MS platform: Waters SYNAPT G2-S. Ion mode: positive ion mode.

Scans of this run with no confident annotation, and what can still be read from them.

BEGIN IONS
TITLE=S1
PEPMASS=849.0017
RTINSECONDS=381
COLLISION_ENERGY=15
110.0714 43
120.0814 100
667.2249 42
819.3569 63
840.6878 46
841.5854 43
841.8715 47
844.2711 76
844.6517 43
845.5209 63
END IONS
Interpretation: No formula scored well. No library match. The spectrum may be mixed.

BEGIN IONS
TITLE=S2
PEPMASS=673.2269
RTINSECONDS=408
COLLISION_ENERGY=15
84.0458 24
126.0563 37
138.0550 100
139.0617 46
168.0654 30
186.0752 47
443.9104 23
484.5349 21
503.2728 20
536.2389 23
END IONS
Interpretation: Ion formula probably C25H41N2O19+. This scan alone may not settle the call.

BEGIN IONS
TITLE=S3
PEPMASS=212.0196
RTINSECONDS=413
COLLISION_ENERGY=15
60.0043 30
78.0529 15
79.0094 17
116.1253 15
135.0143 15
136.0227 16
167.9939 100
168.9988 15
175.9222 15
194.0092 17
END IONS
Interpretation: Ion formula probably C9H10NOS2+.
